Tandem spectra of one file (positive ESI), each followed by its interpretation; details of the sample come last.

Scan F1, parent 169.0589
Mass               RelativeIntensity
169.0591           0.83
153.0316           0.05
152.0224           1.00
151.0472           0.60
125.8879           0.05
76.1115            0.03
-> Best ion formula, uncertain: C5H10N2NaO3+. This ion alone may not settle the call. Retention 0.3 min.

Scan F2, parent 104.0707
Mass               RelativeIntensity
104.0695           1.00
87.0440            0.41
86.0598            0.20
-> Likely gamma-Aminobutyric acid, NCCCC(=O)O (C4H9NO2, [M+H]+). Retention 0.5 min.
Structure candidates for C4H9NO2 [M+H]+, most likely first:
gamma-Aminobutyric acid, NCCCC(=O)O (0.73)
something else (0.27)
Peaks:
86.0598 C4H8NO+ (H2O lost)
87.0440 C4H7O2+ (NH3 lost)
104.0695 precursor

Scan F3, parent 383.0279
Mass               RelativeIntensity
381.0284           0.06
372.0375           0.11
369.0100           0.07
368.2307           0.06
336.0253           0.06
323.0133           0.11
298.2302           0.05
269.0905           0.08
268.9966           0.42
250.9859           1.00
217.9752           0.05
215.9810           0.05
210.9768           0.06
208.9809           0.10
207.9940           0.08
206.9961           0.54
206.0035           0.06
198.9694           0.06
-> Neutral losses: C5H8O4 to 250.9859, C6H8O6 to 206.9961. No formula scored well. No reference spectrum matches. Retention 1.0 min.

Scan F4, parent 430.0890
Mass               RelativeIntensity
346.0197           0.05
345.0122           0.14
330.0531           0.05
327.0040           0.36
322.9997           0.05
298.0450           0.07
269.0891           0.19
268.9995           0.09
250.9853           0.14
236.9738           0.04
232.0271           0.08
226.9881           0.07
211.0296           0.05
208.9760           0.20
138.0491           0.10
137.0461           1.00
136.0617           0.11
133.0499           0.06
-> By mass alone: 136.0617 C5H6N5+. Formula candidates: C11H22N5O9P2+ (score 0.09, explains 89%). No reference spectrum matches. Retention 1.0 min.

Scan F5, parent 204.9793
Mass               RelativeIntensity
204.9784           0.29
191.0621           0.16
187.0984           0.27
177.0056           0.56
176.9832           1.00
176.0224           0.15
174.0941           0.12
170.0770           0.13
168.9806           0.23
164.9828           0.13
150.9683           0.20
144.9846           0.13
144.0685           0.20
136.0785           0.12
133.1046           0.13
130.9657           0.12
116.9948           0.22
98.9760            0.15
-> Neutral losses: CO to 176.9832. No formula scored well. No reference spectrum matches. Retention 1.2 min.

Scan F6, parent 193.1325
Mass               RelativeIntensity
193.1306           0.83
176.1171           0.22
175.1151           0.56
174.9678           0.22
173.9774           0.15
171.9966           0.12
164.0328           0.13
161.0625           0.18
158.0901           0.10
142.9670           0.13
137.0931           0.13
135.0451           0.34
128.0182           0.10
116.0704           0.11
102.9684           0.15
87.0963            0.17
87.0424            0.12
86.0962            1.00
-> By mass alone: 86.0962 C5H12N+. No formula scored well. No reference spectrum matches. Retention 1.6 min.

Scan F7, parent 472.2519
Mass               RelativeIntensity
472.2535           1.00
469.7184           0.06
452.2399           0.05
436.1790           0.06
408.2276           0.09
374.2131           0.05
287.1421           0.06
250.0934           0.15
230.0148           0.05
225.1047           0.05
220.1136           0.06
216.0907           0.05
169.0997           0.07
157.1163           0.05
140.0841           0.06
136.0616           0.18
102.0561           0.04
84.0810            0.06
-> By mass alone: 136.0616 C5H6N5+, 84.0810 C5H10N+. No formula scored well. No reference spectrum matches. Retention 1.6 min.

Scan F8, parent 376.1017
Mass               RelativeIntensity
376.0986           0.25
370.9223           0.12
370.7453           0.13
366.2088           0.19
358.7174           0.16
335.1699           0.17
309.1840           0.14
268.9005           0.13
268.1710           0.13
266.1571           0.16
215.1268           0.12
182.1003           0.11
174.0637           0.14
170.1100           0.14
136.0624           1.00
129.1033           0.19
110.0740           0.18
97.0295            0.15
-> Best ion formula, uncertain: C12H19N5O7P+. Retention 1.7 min.

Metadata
Sample origin: Mus musculus
MS platform: Bruker impact HD (Q-TOF)
Preparation in this study: Tissue and biofluid extracts analysed by LC-MS/MS on a Bruker impact HD Q-TOF.
Study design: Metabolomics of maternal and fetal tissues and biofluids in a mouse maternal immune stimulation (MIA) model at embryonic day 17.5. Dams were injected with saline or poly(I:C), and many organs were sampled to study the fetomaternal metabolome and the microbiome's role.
Time: embryonic day 17.5
Dataset: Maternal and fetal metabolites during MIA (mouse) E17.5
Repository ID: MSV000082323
